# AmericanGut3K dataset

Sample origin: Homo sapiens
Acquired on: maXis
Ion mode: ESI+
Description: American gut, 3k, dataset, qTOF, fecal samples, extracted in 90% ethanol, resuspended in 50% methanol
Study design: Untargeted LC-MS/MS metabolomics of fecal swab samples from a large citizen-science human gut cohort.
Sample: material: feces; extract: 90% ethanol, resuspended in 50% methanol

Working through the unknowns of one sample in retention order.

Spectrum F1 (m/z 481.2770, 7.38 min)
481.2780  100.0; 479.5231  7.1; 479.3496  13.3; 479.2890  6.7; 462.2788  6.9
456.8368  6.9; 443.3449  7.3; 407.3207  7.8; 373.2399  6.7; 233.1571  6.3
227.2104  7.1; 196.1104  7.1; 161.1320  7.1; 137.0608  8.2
Tentative composition C24H42NaO8+. This ion alone may not settle the call.

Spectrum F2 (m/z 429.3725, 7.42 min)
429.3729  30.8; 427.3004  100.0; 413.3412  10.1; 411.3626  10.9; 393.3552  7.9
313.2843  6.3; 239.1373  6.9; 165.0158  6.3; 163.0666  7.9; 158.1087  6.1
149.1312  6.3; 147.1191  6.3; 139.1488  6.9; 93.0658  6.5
Losses from the precursor: H2O to 411.3626. Tentative composition C29H49O2+. Some main peaks are unassigned, so the spectrum may be mixed.

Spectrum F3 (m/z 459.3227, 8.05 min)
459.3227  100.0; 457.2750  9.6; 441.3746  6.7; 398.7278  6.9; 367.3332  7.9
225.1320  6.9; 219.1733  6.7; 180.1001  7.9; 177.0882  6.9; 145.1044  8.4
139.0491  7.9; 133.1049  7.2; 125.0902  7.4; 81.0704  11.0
Tentative composition C30H44NaO2+. This ion alone may not settle the call.

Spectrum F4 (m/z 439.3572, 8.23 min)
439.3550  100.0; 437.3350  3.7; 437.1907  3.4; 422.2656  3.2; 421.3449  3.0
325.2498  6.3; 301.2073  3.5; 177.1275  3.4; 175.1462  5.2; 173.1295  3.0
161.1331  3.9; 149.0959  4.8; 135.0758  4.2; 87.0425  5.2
Losses from the precursor: H2O to 421.3449. Fragments: 325.2498 C23H33O+, 161.1331 C12H17+, 149.0959 C10H13O+. Ion formula C30H47O2+; adduct and structure open.

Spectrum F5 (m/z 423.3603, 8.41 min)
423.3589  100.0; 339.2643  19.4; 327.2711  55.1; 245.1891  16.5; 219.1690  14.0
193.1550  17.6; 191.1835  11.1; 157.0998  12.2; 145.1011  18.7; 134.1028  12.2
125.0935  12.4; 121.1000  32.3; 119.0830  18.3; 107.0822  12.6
Tentative composition C30H47O+. A better scan would help confirm this.
